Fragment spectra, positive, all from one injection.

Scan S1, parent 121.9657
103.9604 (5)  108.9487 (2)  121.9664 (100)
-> Likely inorganic or metal-containing ion. A better scan would help confirm this. (p = 0.68). Retention 10.5 min.

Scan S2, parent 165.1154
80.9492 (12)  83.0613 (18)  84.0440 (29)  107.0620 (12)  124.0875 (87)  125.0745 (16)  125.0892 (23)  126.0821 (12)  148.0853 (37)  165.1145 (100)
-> Formula: undetermined. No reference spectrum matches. Retention 9.5 min.

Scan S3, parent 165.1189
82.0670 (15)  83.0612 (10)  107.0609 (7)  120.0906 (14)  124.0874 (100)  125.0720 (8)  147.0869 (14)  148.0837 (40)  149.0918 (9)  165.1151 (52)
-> Formula: undetermined. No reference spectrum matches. Retention 10.1 min.

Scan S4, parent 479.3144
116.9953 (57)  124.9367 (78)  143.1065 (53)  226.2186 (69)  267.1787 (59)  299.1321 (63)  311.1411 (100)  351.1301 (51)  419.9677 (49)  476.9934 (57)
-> Ion formula probably C24H48O7P+. A better scan would help confirm this. Retention 9.8 min.

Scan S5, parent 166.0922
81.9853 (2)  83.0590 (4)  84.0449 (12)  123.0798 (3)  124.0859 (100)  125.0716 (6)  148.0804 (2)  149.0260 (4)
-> Formula: undetermined. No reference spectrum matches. Retention 10.0 min.

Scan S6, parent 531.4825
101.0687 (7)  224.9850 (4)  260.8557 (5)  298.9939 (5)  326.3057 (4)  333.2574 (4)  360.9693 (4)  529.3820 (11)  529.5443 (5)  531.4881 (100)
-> Ion formula probably C32H64N2NaO2+. Another ion of the same compound would help confirm this. Retention 9.7 min.

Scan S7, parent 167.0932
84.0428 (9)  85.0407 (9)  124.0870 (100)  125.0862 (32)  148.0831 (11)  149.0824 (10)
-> Likely formula C7H10N4O ([M+H]+, ion C7H11N4O+). (p = 0.83). Retention 10.3 min.
Annotated peaks: m/z 149.0824 C7H9N4+; m/z 124.0870 C6H10N3+
Chance of each structure for C7H10N4O [M+H]+: (2,6-dimethylpyrimidin-4-yl)urea, Cc1cc(NC(N)=O)nc(C)n1: 0.16; none of these: 0.84

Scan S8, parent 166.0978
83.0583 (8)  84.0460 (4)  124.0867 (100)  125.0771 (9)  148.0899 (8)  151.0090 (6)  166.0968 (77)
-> Likely formula C8H11N3O ([M+H]+, ion C8H12N3O+). Likely class: Organonitrogen compounds. A better scan would help confirm this. (p = 0.86). Retention 10.4 min.
Annotated peaks: m/z 166.0968 C8H12N3O+ (precursor); m/z 124.0867 C6H10N3+
Chance of each structure for C8H11N3O [M+H]+: N-(2,5-dimethylpyrimidin-4-yl)acetamide, CC(=O)Nc1nc(C)ncc1C (in silico): 0.06; N-(2,6-dimethylpyrimidin-4-yl)acetamide, CC(=O)Nc1cc(C)nc(C)n1 (in silico): 0.05; N-(4,6-dimethylpyrimidin-2-yl)acetamide, CC(=O)Nc1nc(C)cc(C)n1: 0.05; none of these: 0.84

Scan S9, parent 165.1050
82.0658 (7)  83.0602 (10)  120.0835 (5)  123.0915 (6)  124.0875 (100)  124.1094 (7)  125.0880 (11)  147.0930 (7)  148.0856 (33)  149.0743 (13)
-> Formula: undetermined. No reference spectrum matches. Retention 9.8 min.

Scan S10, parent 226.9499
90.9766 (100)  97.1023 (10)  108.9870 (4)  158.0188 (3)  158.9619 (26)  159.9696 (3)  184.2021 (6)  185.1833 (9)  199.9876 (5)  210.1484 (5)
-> Reads as salt cluster ion (C3HO4F3Na3+). A better scan would help confirm this. (p = 0.90). Retention 10.4 min.

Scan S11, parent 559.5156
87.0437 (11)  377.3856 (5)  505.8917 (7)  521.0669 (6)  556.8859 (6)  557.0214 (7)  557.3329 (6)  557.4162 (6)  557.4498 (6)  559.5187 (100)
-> Ion formula probably C34H68N2NaO2+. Another ion of the same compound would help confirm this. Retention 10.4 min.

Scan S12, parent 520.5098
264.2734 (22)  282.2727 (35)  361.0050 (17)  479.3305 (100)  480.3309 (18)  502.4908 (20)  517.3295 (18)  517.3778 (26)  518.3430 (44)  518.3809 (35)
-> The ion is C34H66NO2+. A better scan would help confirm this. Much of the strong signal is not assigned to this ion. Retention 9.9 min.

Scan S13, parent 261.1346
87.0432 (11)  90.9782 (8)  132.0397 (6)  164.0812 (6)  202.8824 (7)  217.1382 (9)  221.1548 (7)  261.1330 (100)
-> Ion formula probably C13H17N4O2+. A better scan would help confirm this. Retention 9.5 min.

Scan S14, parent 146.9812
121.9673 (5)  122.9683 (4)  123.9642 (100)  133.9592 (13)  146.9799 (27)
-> Likely inorganic or metal-containing ion. (p = 0.80). Retention 10.4 min.

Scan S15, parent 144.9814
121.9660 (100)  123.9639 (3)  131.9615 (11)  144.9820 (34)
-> Likely inorganic or metal-containing ion. (p = 0.80). Retention 9.9 min.

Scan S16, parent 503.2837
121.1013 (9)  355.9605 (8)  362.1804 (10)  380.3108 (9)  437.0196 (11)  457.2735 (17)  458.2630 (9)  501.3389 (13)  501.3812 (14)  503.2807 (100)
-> Precursor loses CH3NO to 458.2630. By mass alone: 121.1013 C9H13+. Formula: undetermined. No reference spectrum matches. Retention 10.1 min.

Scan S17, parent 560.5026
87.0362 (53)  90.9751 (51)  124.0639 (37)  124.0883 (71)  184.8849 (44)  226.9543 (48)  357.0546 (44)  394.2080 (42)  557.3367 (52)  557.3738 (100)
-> Ion formula probably C36H66NO3+. A better scan would help confirm this. Retention 9.9 min.

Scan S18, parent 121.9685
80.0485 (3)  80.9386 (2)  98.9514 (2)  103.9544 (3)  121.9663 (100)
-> Likely inorganic or metal-containing ion. (p = 0.80). Retention 10.1 min.

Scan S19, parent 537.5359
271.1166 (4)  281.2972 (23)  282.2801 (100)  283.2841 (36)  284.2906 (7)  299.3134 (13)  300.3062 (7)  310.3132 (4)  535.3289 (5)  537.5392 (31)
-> Tentatively N-[2-(hexadecanoylamino)ethyl]hexadecanamide, CCCCCCCCCCCCCCCC(=O)NCCNC(=O)CCCCCCCCCCCCCCC or a related isomer (C34H68N2O2, [M+H]+). (p = 0.64). Retention 10.4 min.
Annotated peaks: m/z 537.5392 C34H69N2O2+ (precursor); m/z 282.2801 C18H36NO+
Chance of each structure for C34H68N2O2 [M+H]+: N-[2-(hexadecanoylamino)ethyl]hexadecanamide, CCCCCCCCCCCCCCCC(=O)NCCNC(=O)CCCCCCCCCCCCCCC: 0.64; none of these: 0.36

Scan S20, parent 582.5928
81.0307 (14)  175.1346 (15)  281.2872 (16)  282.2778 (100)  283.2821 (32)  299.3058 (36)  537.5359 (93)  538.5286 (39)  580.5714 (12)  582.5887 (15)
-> Tentatively N-[2-(hexadecanoylamino)ethyl]octadecanamide, CCCCCCCCCCCCCCCCCC(=O)NCCNC(=O)CCCCCCCCCCCCCCC or a related isomer (C36H72N2O2, [M+NH4]+). A better scan would help confirm this. (p = 0.66). Retention 10.5 min.
Annotated peaks: m/z 582.5887 C36H76N3O2+ (precursor); m/z 538.5286 C33H68N3O2+; m/z 537.5359 C34H69N2O2+; m/z 299.3058 C18H39N2O+; m/z 282.2778 C18H36NO+; m/z 175.1346 C12H17N+•
Chance of each structure for C36H72N2O2 [M+NH4]+: N-[2-(hexadecanoylamino)ethyl]octadecanamide, CCCCCCCCCCCCCCCCCC(=O)NCCNC(=O)CCCCCCCCCCCCCCC: 0.66; none of these: 0.34

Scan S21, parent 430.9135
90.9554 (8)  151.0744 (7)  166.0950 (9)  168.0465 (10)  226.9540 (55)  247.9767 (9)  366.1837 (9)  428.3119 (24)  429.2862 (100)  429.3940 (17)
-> Likely inorganic or metal-containing ion. A better scan would help confirm this. (p = 0.54). Retention 10.2 min.

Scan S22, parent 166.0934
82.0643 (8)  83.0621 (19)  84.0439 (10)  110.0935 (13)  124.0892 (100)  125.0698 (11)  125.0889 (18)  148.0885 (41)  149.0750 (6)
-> By mass alone: 84.0439 C4H6NO+, 82.0643 C5H8N+. Formula: undetermined. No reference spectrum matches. Retention 10.5 min.

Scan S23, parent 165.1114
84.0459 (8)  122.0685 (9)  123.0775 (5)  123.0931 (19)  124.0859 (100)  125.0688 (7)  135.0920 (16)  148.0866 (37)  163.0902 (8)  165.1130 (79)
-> Ion formula probably C8H13N4+. (p = 0.89). Retention 9.9 min.
Annotated peaks: m/z 165.1130 C8H13N4+ (precursor); m/z 148.0866 C8H10N3+; m/z 124.0859 C6H10N3+

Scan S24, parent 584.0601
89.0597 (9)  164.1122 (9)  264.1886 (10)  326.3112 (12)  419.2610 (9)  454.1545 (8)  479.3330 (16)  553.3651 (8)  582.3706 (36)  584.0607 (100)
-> By mass alone: 89.0597 C4H9O2+. Possible markers: 89.0597 (polyethylene glycol unit). Formula: undetermined. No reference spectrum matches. Retention 9.7 min.

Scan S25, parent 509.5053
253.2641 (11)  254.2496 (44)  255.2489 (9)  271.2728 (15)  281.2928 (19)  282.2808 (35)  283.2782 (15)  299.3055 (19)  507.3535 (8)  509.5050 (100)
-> Ion formula probably C32H65N2O2+. A better scan would help confirm this. Retention 9.7 min.

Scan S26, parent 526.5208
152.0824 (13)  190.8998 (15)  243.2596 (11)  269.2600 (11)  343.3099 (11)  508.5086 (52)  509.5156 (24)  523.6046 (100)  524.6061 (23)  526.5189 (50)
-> Ion formula probably C33H68NO3+. Retention 9.6 min.

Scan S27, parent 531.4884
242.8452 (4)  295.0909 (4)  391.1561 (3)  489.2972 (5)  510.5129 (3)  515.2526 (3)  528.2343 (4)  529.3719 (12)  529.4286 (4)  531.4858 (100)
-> Ion formula probably C32H64N2NaO2+. Another ion of the same compound would help confirm this. Retention 9.7 min.

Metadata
Organism: Homo sapiens
Acquired on: maXis impact HD
Preparation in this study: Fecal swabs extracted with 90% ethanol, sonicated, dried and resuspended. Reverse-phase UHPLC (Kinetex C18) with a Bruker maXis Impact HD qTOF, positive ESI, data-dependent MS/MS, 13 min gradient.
Material: stool (fecal swab)
Extract: 90% ethanol-water
Method: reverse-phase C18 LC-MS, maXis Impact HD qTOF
Study: American Gut Phase 1 - Metabolomics
Tags: human, stool, fecal, metabolome
